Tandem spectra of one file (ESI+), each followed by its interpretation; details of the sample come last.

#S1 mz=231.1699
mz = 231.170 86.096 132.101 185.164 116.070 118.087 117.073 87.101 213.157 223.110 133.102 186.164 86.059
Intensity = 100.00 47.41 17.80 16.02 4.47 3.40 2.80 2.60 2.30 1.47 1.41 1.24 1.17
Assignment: Ion C11H23N2O3+, likely [M+H]+ of C11H22N2O3; structure open. tR 2.0 min.
Annotated peaks: 231.170 precursor | 185.164 C10H21N2O+ loss of CH2O2 | 132.101 C6H14NO2+ loss of C5H9NO | 118.087 C5H12NO2+ | 116.070 C5H10NO2+ | 86.096 C5H12N+
Possible structures for C11H22N2O3 [M+H]+ (probability): CCCCNCC(=O)NC(C(=O)O)C(C)C 0.30 | Leucylvaline, CC(C)CC(N)C(=O)NC(C(=O)O)C(C)C 0.12 | H-Ile-Val-OH, CCC(C)C(N)C(=O)NC(C(=O)O)C(C)C 0.07 | Valylleucine, CC(C)CC(NC(=O)C(N)C(C)C)C(=O)O 0.04 | something else 0.47

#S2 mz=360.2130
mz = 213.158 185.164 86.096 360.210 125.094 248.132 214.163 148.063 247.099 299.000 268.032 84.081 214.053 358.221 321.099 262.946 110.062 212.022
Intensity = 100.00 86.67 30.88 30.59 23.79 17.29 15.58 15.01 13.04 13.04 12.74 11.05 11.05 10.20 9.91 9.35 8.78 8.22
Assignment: Ion formula probably C16H30N3O6+. tR 1.9 min.

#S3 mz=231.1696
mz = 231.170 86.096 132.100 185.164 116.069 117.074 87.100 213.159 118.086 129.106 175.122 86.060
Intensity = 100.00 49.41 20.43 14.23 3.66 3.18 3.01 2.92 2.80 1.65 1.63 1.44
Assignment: Ion C11H23N2O3+, likely [M+H]+ of C11H22N2O3; structure open. Likely class: Carboxylic acids and derivatives. tR 2.0 min.
Annotated peaks: 231.170 precursor | 213.159 C11H21N2O2+ loss of H2O | 185.164 C10H21N2O+ loss of CH2O2 | 118.086 C5H12NO2+ | 116.069 C5H10NO2+ | 86.096 C5H12N+
Possible structures for C11H22N2O3 [M+H]+ (probability): CCCCNCC(=O)NC(C(=O)O)C(C)C 0.30 | Leucylvaline, CC(C)CC(N)C(=O)NC(C(=O)O)C(C)C 0.12 | H-Ile-Val-OH, CCC(C)C(N)C(=O)NC(C(=O)O)C(C)C 0.07 | Valylleucine, CC(C)CC(NC(=O)C(N)C(C)C)C(=O)O 0.04 | something else 0.47

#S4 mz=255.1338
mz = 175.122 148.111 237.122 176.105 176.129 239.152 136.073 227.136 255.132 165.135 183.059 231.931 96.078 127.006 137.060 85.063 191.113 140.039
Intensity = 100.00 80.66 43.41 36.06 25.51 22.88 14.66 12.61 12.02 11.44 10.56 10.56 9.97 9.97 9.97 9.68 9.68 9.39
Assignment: [M+H]+ of C12H18N2O4, probably pyrraline, NC(CCCCn1c(C=O)ccc1CO)C(=O)O. tR 1.9 min.
Annotated peaks: 255.132 precursor | 237.122 C12H17N2O3+ loss of H2O | 175.122 C11H15N2+ loss of CH4O4 | 148.111 C10H14N+ | 137.060 C8H9O2+
Possible structures for C12H18N2O4 [M+H]+ (probability): pyrraline, NC(CCCCn1c(C=O)ccc1CO)C(=O)O 0.82 | something else 0.18

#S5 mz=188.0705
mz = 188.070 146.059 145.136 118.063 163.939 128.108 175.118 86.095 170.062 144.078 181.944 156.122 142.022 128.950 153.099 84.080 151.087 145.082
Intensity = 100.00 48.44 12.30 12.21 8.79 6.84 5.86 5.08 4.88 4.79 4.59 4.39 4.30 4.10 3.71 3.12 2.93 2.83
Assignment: The ion is C11H10NO2+. tR 1.8 min.

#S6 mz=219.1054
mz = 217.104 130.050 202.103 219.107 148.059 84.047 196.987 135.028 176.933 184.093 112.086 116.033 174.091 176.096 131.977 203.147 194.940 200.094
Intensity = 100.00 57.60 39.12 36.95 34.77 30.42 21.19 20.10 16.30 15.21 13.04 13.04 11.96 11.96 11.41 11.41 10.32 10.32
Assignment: No formula scored well. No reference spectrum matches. tR 1.4 min.

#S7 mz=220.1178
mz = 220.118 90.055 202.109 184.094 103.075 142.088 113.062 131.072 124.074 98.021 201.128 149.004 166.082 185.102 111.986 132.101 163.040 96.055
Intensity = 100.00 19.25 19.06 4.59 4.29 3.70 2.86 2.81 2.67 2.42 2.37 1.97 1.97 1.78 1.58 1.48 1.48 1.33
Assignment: The ion is C9H18NO5+. A better scan would help confirm this. tR 1.3 min.

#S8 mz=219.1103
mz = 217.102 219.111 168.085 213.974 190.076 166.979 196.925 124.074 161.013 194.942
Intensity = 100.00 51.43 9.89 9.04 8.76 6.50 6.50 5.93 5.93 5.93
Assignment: Ion formula probably C10H16N2NaO2+. Another ion of the same compound would help confirm this. tR 1.6 min.

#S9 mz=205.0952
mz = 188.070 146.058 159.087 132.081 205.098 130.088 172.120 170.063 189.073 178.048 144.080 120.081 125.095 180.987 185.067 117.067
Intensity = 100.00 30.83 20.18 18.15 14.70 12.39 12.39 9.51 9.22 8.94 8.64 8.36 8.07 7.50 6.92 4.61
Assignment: Mass differences fit NH3 to 188.070. By mass alone: 144.080 C10H10N+, 120.081 C8H10N+. No formula scored well. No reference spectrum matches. tR 1.8 min.

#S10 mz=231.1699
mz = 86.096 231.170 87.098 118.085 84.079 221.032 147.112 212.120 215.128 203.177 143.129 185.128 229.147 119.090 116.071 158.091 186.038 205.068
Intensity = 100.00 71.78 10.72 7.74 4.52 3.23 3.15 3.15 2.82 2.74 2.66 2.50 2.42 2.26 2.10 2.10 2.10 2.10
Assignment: Ion C11H23N2O3+, likely [M+H]+ of C11H22N2O3; structure open. Likely class: Carboxylic acids and derivatives. A better scan would help confirm this. tR 1.8 min.
Annotated peaks: 231.170 precursor | 118.085 C5H12NO2+ | 86.096 C5H12N+
Possible structures for C11H22N2O3 [M+H]+ (probability): CCCCNCC(=O)NC(C(=O)O)C(C)C 0.30 | Leucylvaline, CC(C)CC(N)C(=O)NC(C(=O)O)C(C)C 0.11 | H-Ile-Val-OH, CCC(C)C(N)C(=O)NC(C(=O)O)C(C)C 0.06 | Valylleucine, CC(C)CC(NC(=O)C(N)C(C)C)C(=O)O 0.04 | something else 0.49

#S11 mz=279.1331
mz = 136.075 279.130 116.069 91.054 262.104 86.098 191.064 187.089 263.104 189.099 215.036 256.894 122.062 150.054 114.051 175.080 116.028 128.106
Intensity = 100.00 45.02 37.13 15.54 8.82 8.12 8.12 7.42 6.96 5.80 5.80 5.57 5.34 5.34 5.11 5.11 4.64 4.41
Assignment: Tentatively tyrosyl-proline, NC(Cc1ccc(O)cc1)C(=O)N1CCCC1C(=O)O or a related isomer (C14H18N2O4, [M+H]+). Likely class: Carboxylic acids and derivatives. tR 1.8 min.
Annotated peaks: 279.130 precursor | 150.054 C8H8NO2+ | 136.075 C8H10NO+ | 128.106 C7H14NO+ | 116.069 C5H10NO2+ | 91.054 C7H7+
Possible structures for C14H18N2O4 [M+H]+ (probability): tyrosyl-proline, NC(Cc1ccc(O)cc1)C(=O)N1CCCC1C(=O)O 0.51 | something else 0.49

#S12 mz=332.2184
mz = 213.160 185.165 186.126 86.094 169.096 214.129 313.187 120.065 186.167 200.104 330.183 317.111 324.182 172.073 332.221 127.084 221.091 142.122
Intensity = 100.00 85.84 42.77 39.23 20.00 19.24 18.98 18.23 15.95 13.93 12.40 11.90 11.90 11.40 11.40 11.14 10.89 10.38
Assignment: Ion formula probably C15H30N3O5+. tR 2.0 min.
Annotated peaks: 332.221 precursor | 213.160 C11H21N2O2+ | 185.165 C10H21N2O+ | 169.096 C8H13N2O2+ | 142.122 C8H16NO+ | 120.065 C4H10NO3+
Possible structures for C15H29N3O5 [M+H]+ (probability): Leu-Val-Thr, CC(C)CC(N)C(=O)NC(C(=O)NC(C(=O)O)C(C)O)C(C)C 0.14 | Val-Leu-Thr, CC(C)CC(NC(=O)C(N)C(C)C)C(=O)NC(C(=O)O)C(C)O 0.06 | Val-Ile-Thr, CCC(C)C(NC(=O)C(N)C(C)C)C(=O)NC(C(=O)O)C(C)O 0.06 | Ile-Val-Thr, CCC(C)C(N)C(=O)NC(C(=O)NC(C(=O)O)C(C)O)C(C)C 0.05 | something else 0.69

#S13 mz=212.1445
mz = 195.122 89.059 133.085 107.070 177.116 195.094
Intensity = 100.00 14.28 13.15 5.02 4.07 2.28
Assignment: No formula scored well. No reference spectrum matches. tR 1.5 min.

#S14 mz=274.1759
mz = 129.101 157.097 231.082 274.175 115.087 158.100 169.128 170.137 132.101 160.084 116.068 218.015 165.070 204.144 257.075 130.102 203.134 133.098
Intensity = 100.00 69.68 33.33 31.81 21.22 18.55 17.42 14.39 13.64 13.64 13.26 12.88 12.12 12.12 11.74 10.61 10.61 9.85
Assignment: Ion formula probably C12H24N3O4+. Likely class: Carboxylic acids and derivatives. tR 2.0 min.
Annotated peaks: 274.175 precursor | 157.097 C7H13N2O2+ | 133.098 C5H13N2O2+ | 132.101 C6H14NO2+ | 129.101 C6H13N2O+ | 115.087 C5H11N2O+

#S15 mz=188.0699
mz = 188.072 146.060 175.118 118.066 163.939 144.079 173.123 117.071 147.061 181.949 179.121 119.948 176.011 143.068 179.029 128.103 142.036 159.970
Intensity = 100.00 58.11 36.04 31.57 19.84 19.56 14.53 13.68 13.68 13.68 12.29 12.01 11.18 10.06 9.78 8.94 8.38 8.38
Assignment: The ion is C11H10NO2+. tR 1.8 min.

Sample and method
Source: Homo sapiens
Mass spectrometer: maXis
Study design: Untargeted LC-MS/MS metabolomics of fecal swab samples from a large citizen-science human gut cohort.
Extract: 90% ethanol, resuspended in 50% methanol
Clinical group: healthy
Material: feces
Dataset: AmericanGut3K dataset
